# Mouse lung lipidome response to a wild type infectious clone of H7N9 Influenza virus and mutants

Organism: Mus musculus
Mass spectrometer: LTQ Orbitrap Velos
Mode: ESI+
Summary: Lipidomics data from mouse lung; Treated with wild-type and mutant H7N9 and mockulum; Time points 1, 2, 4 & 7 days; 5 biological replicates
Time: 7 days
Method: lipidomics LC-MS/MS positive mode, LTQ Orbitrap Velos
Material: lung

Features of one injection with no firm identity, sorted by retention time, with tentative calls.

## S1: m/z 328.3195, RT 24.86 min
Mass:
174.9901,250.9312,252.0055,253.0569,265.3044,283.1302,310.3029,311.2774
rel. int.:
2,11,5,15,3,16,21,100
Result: Ion formula probably C20H42NO2+. A better scan would help confirm this. Much of the strong signal is not assigned to this ion.

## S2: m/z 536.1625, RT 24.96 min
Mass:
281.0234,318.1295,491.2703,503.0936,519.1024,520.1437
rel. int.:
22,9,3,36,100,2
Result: Reads as siloxane background ion. A better scan would help confirm this. (p = 0.93)

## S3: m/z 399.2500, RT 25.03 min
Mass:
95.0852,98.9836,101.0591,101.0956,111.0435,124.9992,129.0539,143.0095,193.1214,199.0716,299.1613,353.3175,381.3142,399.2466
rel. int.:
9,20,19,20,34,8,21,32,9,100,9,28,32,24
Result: [M+H]+ of C18H39O7P; probably Tri(butoxyethyl)phosphate, CCCCOCCOP(=O)(OCCOCCCC)OCCOCCCC or a near isomer. Likely class: Organic phosphoric acids and derivatives. (p = 0.80).
Annotated peaks: m/z 399.2466 C18H40O7P+ precursor; m/z 299.1613 C12H28O6P+; m/z 199.0716 C6H16O5P+; m/z 193.1214 C12H17O2+; m/z 143.0095 C2H8O5P+; m/z 129.0539 C6H9O3+; m/z 124.9992 C2H6O4P+; m/z 111.0435 C6H7O2+; m/z 101.0956 C6H13O+; m/z 101.0591 C5H9O2+; m/z 98.9836 H4O4P+; m/z 95.0852 C7H11+
Ranked candidates for C18H39O7P [M+H]+: Tri(butoxyethyl)phosphate, CCCCOCCOP(=O)(OCCOCCCC)OCCOCCCC (0.38); not listed (0.62)

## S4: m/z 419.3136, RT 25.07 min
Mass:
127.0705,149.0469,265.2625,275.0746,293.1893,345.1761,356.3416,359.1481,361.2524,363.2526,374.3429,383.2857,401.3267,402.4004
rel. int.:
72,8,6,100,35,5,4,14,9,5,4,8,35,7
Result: Ion formula probably C26H43O4+. A better scan would help confirm this. Much of the strong signal is not assigned to this ion.

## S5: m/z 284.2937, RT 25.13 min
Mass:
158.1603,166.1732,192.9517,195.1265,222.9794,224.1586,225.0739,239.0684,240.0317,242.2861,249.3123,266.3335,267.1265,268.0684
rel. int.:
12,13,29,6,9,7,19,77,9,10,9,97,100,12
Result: Ion formula probably C18H38NO+. Much of the strong signal is not assigned to this ion.

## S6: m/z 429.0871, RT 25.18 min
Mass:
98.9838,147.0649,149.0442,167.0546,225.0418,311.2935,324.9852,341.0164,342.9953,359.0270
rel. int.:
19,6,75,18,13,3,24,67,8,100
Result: Reads as siloxane background ion. (p = 0.95)

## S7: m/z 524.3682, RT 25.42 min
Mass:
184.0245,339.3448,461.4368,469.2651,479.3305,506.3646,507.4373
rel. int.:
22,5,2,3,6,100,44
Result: Composition C26H55NO7P+; not identified further. A better scan would help confirm this.

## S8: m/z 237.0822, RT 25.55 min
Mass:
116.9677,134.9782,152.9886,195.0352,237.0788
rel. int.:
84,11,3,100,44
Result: Reads as calcium adduct ion (CaC8H21O3S+). (p = 0.93)

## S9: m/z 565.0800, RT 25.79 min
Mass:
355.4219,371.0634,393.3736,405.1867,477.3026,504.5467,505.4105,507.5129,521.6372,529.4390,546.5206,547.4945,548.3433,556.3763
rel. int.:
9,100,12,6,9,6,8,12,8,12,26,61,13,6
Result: Ion formula probably C16H27N2O16P2+. A better scan would help confirm this.

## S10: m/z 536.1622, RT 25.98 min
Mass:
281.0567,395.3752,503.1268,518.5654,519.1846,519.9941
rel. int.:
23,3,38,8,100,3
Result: Reads as siloxane background ion. A better scan would help confirm this. (p = 0.93)

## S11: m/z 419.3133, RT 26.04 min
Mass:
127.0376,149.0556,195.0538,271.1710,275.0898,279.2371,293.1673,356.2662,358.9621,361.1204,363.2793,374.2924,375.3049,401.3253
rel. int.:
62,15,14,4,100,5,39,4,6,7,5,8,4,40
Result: Ion formula probably C26H43O4+. A better scan would help confirm this. Much of the strong signal is not assigned to this ion.

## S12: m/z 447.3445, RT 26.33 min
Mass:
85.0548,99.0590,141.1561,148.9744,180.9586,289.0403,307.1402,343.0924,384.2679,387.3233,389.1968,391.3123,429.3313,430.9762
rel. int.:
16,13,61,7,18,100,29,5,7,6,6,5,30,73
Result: Ion formula probably C28H47O4+. Much of the strong signal is not assigned to this ion.

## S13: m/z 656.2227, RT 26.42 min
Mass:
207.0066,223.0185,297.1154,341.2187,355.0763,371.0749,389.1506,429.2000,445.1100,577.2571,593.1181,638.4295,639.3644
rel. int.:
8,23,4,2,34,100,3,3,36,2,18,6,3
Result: Reads as siloxane background ion. A better scan would help confirm this. (p = 0.93)

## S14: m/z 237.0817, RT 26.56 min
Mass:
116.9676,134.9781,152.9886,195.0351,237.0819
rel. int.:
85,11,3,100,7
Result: Reads as calcium adduct ion (CaC8H21O3S+). (p = 0.93)

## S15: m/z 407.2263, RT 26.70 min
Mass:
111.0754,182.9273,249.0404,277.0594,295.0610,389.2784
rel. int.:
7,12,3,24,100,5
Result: Composition C20H39O4S2+; not identified further. A better scan would help confirm this. Much of the strong signal is not assigned to this ion.
